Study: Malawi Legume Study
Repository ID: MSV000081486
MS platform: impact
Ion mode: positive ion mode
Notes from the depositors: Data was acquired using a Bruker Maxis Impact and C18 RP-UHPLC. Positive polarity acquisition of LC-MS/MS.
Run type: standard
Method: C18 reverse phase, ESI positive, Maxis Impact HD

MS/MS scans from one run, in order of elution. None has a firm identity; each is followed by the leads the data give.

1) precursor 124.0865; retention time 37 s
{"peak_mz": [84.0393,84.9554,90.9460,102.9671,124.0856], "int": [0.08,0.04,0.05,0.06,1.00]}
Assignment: Best ion formula, uncertain: C6H10N3+.

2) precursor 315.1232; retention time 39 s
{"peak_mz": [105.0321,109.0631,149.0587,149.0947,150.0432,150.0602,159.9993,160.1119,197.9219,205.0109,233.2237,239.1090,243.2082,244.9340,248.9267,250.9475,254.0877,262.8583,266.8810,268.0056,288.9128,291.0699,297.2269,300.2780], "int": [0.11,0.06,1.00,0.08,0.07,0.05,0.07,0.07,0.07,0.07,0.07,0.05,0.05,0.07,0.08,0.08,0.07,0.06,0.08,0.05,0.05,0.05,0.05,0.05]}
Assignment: [M+H]+ of C18H18O5; best candidate, uncertain: Diethylene glycol dibenzoate, O=C(OCCOCCOC(=O)c1ccccc1)c1ccccc1. (p = 0.51).
Possible structures for C18H18O5 [M+H]+ (probability): 0.51 Diethylene glycol dibenzoate, O=C(OCCOCCOC(=O)c1ccccc1)c1ccccc1; 0.49 not listed

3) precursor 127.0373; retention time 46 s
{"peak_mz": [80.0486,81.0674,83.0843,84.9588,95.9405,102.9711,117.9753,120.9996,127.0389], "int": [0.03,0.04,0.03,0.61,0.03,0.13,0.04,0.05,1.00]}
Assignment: Reads as inorganic or metal-containing ion. (p = 0.80)

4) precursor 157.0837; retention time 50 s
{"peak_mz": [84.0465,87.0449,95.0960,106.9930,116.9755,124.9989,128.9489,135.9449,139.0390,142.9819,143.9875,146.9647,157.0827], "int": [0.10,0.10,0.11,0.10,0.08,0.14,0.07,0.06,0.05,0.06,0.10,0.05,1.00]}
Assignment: Best ion formula, uncertain: C6H14NaO3+. This spectrum alone may not be enough to confirm it.

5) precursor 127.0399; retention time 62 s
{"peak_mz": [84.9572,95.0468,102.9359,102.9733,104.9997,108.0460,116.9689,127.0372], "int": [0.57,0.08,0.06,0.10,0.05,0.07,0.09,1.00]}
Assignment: Reads as inorganic or metal-containing ion. (p = 0.80)

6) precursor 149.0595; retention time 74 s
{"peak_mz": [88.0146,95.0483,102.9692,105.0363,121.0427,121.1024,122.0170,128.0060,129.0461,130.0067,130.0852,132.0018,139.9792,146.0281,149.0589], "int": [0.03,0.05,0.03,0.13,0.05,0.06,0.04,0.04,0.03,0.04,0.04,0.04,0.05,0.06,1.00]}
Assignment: Ion C9H9O2+, likely [M+H]+ of C9H8O2; structure open.

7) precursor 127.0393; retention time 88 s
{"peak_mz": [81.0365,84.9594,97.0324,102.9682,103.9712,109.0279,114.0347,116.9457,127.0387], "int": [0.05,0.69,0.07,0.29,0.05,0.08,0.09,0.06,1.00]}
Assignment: Neutral losses: H2O to 109.0279. Best ion formula, uncertain: C6H7O3+.

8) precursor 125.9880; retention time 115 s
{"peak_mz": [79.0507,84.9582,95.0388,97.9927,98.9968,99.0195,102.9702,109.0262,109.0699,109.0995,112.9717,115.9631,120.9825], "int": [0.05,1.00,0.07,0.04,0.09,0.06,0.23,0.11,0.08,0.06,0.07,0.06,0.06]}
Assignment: Likely iron adduct ion: FeC3H6N2+. This scan alone may not settle the call. (p = 0.86)
